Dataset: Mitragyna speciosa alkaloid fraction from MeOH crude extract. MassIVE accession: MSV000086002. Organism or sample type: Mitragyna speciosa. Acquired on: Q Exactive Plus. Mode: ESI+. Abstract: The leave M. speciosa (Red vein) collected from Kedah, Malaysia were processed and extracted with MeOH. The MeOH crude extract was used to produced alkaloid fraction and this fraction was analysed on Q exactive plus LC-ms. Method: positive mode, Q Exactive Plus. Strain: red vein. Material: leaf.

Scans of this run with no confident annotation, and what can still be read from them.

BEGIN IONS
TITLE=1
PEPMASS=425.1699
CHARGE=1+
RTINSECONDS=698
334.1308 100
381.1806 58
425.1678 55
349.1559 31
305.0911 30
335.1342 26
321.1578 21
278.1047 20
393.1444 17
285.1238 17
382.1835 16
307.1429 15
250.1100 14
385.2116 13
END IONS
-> Losses from the precursor: CH4O to 393.1444, CO2 to 381.1806. Candidate ion formulas, none certain: C23H25N2O6+, score 0.46.

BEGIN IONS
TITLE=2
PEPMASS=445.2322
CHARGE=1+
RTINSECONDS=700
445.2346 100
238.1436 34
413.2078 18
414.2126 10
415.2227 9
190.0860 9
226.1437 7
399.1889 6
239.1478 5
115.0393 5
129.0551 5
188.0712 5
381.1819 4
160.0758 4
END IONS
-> Tentative composition C24H33N2O6+. (p = 0.53).
Annotated peaks: 115.0393: C5H7O3+; 129.0551: C6H9O3+; 160.0758: C10H10NO+; 188.0712: C11H10NO2+; 190.0860: C11H12NO2+; 226.1437: C12H20NO3+; 238.1436: C13H20NO3+; 381.1819: C22H25N2O4+ (loss of C2H8O2); 413.2078: C23H29N2O5+ (loss of CH4O); 414.2126: C23H30N2O5+•; 415.2227: C23H31N2O5+ (loss of CH2O); 445.2346: C24H33N2O6+ precursor

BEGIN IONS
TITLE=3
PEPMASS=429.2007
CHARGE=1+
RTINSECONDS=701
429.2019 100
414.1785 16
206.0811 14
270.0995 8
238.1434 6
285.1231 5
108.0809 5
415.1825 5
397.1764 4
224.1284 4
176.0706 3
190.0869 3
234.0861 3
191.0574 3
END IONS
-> C23H29N2O6+; most likely C23H28N2O6 as [M+H]+. No structure assigned. This scan alone may not settle the call. (p = 0.86).
Annotated peaks: 108.0809: C7H10N+; 176.0706: C10H10NO2+; 190.0869: C11H12NO2+; 191.0574: C10H9NO3+•; 206.0811: C11H12NO3+; 224.1284: C12H18NO3+; 238.1434: C13H20NO3+ (loss of C10H9NO3); 270.0995: C15H14N2O3+•; 285.1231: C16H17N2O3+ (loss of C7H12O3); 397.1764: C22H25N2O5+ (loss of CH4O); 414.1785: C22H26N2O6+•; 429.2019: C23H29N2O6+ precursor

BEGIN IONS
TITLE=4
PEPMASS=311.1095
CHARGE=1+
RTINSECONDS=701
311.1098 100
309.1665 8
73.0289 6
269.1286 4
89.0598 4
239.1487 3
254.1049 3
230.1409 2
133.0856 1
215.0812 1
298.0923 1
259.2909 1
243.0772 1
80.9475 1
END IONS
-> Low-mass fragments fit 89.0598 C4H9O2+, 73.0289 C3H5O2+. Often a marker: 89.0598 (polyethylene glycol unit); isomers are possible.

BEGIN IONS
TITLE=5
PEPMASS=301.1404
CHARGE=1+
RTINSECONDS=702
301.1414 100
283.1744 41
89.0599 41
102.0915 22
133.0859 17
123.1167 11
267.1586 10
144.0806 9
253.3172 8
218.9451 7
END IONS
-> Low-mass fragments fit 144.0806 C10H10N+, 123.1167 C9H15+, 89.0599 C4H9O2+. Often a marker: 89.0599 (polyethylene glycol unit); isomers are possible.

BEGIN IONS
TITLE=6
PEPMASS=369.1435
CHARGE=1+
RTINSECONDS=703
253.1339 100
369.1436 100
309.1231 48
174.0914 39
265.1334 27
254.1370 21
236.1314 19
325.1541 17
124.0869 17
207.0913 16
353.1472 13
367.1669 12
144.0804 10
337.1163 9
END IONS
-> Losses from the precursor: CO2 to 325.1541, C2H4O2 to 309.1231, C6H10O5 to 207.0913. Low-mass fragments fit 144.0804 C10H10N+.

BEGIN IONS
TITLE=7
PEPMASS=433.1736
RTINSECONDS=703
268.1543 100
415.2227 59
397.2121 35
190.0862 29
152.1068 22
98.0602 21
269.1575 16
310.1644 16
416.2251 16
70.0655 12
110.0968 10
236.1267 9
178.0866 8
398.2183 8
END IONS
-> C23H26N2NaO5+; most likely C23H26N2O5 as [M+Na]+. No structure assigned. Another ion of the same compound would help confirm this. (p = 0.86).
Annotated peaks: 70.0655: C4H8N+; 98.0602: C5H8NO+; 110.0968: C7H12N+; 152.1068: C9H14NO+; 178.0866: C10H12NO2+; 190.0862: C11H12NO2+; 236.1267: C11H19NNaO3+ (loss of C12H7NO2); 268.1543: C14H22NO4+ (loss of C9H4NNaO)

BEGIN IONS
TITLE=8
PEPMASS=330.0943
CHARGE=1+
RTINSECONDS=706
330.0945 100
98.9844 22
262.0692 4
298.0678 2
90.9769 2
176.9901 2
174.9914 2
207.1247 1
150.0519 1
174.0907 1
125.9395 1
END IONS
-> Tentative composition C15H17NNaO6+. Another ion of the same compound would help confirm this. (p = 0.75).
Annotated peaks: 150.0519: C6H9NNaO2+ (loss of C9H8O4); 174.0907: C11H12NO+ (loss of C4H5NaO5); 262.0692: C11H13NNaO5+ (loss of C4H4O); 298.0678: C14H13NNaO5+ (loss of CH4O); 330.0945: C15H17NNaO6+ precursor

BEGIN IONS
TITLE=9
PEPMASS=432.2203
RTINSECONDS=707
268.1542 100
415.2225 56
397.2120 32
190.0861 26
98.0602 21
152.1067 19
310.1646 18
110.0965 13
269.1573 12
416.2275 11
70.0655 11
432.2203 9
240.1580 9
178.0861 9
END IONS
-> C23H31N2O6+; most likely C23H30N2O6 as [M+H]+. No structure assigned. The selected precursor is its M+1 isotope peak. (p = 0.79)

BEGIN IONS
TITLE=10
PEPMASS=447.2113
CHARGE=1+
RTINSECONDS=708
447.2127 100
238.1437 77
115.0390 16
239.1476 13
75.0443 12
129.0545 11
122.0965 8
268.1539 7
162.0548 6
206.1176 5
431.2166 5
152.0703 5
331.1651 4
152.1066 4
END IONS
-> Tentative composition C23H31N2O7+. Another ion of the same compound would help confirm this. (p = 0.75).
Annotated peaks: 75.0443: C3H7O2+; 115.0390: C5H7O3+; 122.0965: C8H12N+; 129.0545: C6H9O3+; 152.0703: C8H10NO2+; 152.1066: C9H14NO+; 162.0548: C9H8NO2+; 206.1176: C12H16NO2+; 238.1437: C13H20NO3+; 268.1539: C14H22NO4+ (loss of C9H9NO3); 331.1651: C18H23N2O4+ (loss of C5H8O3); 447.2127: C23H31N2O7+ precursor

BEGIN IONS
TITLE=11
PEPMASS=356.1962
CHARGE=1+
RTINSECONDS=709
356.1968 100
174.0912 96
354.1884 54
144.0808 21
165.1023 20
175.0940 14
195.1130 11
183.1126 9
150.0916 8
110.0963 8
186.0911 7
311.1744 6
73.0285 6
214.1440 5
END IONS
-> Low-mass fragments fit 150.0916 C9H12NO+, 144.0808 C10H10N+, 110.0963 C7H12N+, 73.0285 C3H5O2+.

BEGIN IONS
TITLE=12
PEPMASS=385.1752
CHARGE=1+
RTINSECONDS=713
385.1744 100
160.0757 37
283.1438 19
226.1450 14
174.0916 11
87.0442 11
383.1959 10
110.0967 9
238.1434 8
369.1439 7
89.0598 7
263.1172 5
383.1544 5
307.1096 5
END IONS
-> Tentative composition C21H25N2O5+. (p = 0.84).
Annotated peaks: 87.0442: C4H7O2+; 110.0967: C7H12N+; 160.0757: C10H10NO+; 174.0916: C11H12NO+; 226.1450: C12H20NO3+ (loss of C9H5NO2); 238.1434: C13H20NO3+ (loss of C8H5NO2); 263.1172: C17H15N2O+ (loss of C4H10O4); 283.1438: C17H19N2O2+ (loss of C4H6O3); 307.1096: C18H15N2O3+ (loss of C3H10O2); 369.1439: C20H21N2O5+ (loss of CH4); 385.1744: C21H25N2O5+ precursor

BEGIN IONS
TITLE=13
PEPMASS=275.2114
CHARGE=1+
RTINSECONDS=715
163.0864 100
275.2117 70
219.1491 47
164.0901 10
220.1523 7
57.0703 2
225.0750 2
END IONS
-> C17H27N2O+; most likely C17H26N2O as [M+H]+. No structure assigned. (p = 0.71).
Annotated peaks: 163.0864: C9H11N2O+ (loss of C8H16); 219.1491: C13H19N2O+ (loss of C4H8); 275.2117: C17H27N2O+ precursor

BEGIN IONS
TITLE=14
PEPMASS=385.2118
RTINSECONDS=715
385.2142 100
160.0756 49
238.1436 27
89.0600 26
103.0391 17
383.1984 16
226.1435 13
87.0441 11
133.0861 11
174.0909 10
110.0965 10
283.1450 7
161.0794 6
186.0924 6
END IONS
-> Tentative composition C22H29N2O4+. (p = 0.85).
Annotated peaks: 87.0441: C4H7O2+; 103.0391: C4H7O3+; 110.0965: C7H12N+; 160.0756: C10H10NO+; 174.0909: C11H12NO+; 186.0924: C12H12NO+ (loss of C10H17NO3); 226.1435: C12H20NO3+ (loss of C10H9NO); 238.1436: C13H20NO3+ (loss of C9H9NO); 283.1450: C17H19N2O2+ (loss of C5H10O2); 385.2142: C22H29N2O4+ precursor

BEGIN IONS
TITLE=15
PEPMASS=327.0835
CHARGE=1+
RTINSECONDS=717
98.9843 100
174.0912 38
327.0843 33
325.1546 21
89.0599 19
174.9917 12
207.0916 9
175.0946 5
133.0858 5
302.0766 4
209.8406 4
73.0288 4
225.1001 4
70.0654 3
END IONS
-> C13H20KO7+; most likely C13H20O7 as [M+K]+. No structure assigned. Another ion of the same compound would help confirm this. (p = 0.89).
Annotated peaks: 89.0599: C4H9O2+; 98.9843: C2H4KO2+; 133.0858: C6H13O3+ (loss of C7H7KO4); 327.0843: C13H20KO7+ precursor
